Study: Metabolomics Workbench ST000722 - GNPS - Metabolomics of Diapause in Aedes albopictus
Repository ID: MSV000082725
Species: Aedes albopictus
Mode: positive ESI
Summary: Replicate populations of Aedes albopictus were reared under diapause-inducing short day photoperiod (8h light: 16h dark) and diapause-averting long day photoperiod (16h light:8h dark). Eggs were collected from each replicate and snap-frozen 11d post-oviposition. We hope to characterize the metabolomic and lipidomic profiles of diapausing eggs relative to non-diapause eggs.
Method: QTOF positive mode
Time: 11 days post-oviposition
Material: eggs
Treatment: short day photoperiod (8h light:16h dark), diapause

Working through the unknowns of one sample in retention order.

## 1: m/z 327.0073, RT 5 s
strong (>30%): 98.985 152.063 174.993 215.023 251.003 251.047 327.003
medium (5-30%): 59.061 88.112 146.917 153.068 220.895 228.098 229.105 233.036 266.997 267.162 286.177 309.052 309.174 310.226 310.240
Ion formula probably C9H19Cl3O4P+. This spectrum alone may not be enough to confirm it.

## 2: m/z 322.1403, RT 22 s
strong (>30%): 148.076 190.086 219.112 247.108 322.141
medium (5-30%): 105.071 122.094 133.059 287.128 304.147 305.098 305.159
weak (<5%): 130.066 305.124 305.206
C15H20N3O5+; most likely C15H19N3O5 as [M+H]+. No structure assigned. Likely class: Carboxylic acids and derivatives. Confidence 0.90.
Peaks: m/z 130.066 C9H8N+ | m/z 148.076 C9H10NO+ | m/z 190.086 C11H12NO2+ | m/z 219.112 C12H15N2O2+ | m/z 247.108 C13H15N2O3+ loss of C2H5NO2 | m/z 322.141 precursor

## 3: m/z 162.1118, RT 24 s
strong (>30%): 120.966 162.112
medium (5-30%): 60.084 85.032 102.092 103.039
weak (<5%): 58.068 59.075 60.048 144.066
The ion is C7H16NO3+.

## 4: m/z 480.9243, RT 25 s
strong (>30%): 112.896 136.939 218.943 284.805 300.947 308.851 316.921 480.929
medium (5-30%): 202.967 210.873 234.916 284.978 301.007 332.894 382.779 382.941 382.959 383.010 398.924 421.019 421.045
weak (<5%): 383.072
Reads as inorganic or metal-containing ion. Confidence 0.80.

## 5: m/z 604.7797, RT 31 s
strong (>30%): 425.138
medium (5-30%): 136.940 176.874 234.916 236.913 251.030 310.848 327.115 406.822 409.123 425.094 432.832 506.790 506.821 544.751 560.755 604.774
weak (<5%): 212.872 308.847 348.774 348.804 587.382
Reads as inorganic or metal-containing ion. Confidence 0.65.

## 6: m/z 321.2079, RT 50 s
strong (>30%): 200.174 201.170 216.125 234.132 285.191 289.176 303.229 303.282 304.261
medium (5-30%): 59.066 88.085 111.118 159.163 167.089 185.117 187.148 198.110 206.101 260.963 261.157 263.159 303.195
Mass differences fit H2O to 303.195. Formula: undetermined. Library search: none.

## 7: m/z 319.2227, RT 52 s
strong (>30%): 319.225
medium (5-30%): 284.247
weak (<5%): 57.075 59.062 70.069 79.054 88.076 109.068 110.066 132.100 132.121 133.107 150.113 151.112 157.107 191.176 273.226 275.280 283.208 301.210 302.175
Mass differences fit H2O to 301.210. By mass alone: 150.113 C6H16NO3+, 88.076 C4H10NO+, 79.054 C6H7+. Formula: undetermined. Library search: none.

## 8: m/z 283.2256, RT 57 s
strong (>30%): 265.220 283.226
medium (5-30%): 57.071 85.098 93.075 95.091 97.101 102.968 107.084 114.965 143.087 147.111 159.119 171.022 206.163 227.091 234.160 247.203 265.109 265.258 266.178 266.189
Mass differences fit 2 H2O to 247.203. By mass alone: 97.101 C7H13+, 57.071 C4H9+. Formula: undetermined. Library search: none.

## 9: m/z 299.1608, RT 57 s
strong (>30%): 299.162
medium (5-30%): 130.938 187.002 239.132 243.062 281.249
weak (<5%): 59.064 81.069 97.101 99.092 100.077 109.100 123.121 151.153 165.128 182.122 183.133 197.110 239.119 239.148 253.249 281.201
Ion formula probably C17H24NaO3+. Another ion of the same compound would help confirm this.

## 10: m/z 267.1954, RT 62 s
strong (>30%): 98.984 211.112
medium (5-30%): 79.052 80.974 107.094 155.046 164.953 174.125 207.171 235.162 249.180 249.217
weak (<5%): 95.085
The ion is C16H27O3+. Another ion of the same compound would help confirm this. Much of the strong signal is not assigned to this ion.

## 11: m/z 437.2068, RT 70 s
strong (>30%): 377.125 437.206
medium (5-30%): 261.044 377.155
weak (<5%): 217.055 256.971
Ion formula probably C18H39KO7P+. Another ion of the same compound would help confirm this.

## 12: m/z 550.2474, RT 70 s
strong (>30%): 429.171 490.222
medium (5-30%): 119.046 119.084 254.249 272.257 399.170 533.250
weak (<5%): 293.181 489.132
Ranked ion formulas (unconfirmed): C28H40NO8S+ (72% of fragment height). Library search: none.

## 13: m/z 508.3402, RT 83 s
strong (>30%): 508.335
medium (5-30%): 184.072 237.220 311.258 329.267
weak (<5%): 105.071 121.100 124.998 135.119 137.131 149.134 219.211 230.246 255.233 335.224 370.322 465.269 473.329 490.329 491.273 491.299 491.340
Ion formula probably C25H51NO7P+. Likely class: Glycerophospholipids. Confidence 0.71.
Peaks: m/z 184.072 C5H15NO4P+ | m/z 219.211 C16H27+ | m/z 237.220 C16H29O+ | m/z 255.233 C16H31O2+ | m/z 311.258 C19H35O3+ | m/z 329.267 C19H37O4+ | m/z 490.329 C25H49NO6P+ loss of H2O | m/z 508.335 precursor

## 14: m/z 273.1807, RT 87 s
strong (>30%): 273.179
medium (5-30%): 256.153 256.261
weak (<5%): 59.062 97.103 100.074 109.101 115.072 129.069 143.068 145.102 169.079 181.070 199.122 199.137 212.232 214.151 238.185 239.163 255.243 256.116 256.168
Mass differences fit NH3 to 256.153. By mass alone: 109.101 C8H13+. Formula: undetermined. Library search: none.

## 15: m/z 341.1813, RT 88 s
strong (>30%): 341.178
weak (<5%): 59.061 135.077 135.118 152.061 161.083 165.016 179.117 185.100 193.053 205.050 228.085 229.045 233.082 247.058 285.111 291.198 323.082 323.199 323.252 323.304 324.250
By mass alone: 59.061 C2H7N2+. Formula: undetermined. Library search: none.
